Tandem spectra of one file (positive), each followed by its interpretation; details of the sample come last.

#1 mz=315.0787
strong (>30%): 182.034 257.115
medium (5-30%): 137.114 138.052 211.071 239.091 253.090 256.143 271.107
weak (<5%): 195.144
Best ion formula, uncertain: C10H16N2NaO8+. A better scan would help confirm this. Much of the strong signal is not assigned to this ion. RT 2.8 min.

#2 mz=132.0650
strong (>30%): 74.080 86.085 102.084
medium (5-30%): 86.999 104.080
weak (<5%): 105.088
Best ion formula, uncertain: C5H10NO3+. A better scan would help confirm this. Much of the strong signal is not assigned to this ion. RT 2.8 min.

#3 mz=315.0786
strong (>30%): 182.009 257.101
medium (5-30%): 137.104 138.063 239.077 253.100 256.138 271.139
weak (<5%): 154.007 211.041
Best ion formula, uncertain: C10H16N2NaO8+. A better scan would help confirm this. Much of the strong signal is not assigned to this ion. RT 2.8 min.

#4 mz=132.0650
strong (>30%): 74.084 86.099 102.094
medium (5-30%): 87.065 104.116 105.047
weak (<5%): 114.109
Best ion formula, uncertain: C5H10NO3+. A better scan would help confirm this. Much of the strong signal is not assigned to this ion. RT 2.8 min.

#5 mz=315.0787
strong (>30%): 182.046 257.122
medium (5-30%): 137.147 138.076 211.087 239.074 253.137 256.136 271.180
Best ion formula, uncertain: C10H16N2NaO8+. Much of the strong signal is not assigned to this ion. RT 2.8 min.

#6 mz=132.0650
strong (>30%): 74.054 86.061 [C4H8NO+ (CH2O2 lost)] 102.095
medium (5-30%): 87.036 104.092
weak (<5%): 105.121
Likely formula C5H9NO3 ([M+H]+, ion C5H10NO3+). RT 2.8 min.
Possible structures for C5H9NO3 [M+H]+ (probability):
  0.22 4-hydroxyproline, O=C(O)C1CC(O)CN1
  0.06 Glutamate-5-semialdehyde, NC(CCC=O)C(=O)O
  0.72 something else

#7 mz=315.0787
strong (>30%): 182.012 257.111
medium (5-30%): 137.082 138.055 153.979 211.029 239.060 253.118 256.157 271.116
Best ion formula, uncertain: C10H16N2NaO8+. A better scan would help confirm this. Much of the strong signal is not assigned to this ion. RT 2.8 min.

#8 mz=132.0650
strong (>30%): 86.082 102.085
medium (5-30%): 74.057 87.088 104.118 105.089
Best ion formula, uncertain: C5H10NO3+. A better scan would help confirm this. Much of the strong signal is not assigned to this ion. RT 2.8 min.

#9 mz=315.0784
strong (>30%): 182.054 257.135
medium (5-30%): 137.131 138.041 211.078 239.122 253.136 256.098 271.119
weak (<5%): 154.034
Best ion formula, uncertain: C10H16N2NaO8+. A better scan would help confirm this. Much of the strong signal is not assigned to this ion. RT 2.9 min.

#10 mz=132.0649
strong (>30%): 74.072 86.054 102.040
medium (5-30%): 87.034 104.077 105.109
Best ion formula, uncertain: C5H10NO3+. A better scan would help confirm this. Much of the strong signal is not assigned to this ion. RT 2.9 min.

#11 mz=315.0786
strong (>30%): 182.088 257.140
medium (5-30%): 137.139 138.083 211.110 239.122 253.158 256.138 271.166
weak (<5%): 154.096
Best ion formula, uncertain: C10H16N2NaO8+. A better scan would help confirm this. Much of the strong signal is not assigned to this ion. RT 2.9 min.

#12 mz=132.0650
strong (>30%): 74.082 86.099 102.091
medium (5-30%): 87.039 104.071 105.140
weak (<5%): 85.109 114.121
Best ion formula, uncertain: C5H10NO3+. A better scan would help confirm this. Much of the strong signal is not assigned to this ion. RT 2.9 min.

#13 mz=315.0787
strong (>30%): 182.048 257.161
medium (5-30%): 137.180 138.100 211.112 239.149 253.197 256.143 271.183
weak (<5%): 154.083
Best ion formula, uncertain: C10H16N2NaO8+. A better scan would help confirm this. Much of the strong signal is not assigned to this ion. RT 2.9 min.

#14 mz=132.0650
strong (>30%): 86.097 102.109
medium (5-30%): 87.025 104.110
Best ion formula, uncertain: C5H10NO3+. A better scan would help confirm this. Much of the strong signal is not assigned to this ion. RT 2.9 min.

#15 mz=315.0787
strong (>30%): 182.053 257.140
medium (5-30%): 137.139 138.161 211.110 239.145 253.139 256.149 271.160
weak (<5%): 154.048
Best ion formula, uncertain: C10H16N2NaO8+. A better scan would help confirm this. Much of the strong signal is not assigned to this ion. RT 2.9 min.

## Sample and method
Acquired on: LTQ Orbitrap Velos (Thermo Scientific)
Study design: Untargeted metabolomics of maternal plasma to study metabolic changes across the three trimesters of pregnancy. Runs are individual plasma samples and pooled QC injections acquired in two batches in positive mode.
Run details: run type: pooled QC
Data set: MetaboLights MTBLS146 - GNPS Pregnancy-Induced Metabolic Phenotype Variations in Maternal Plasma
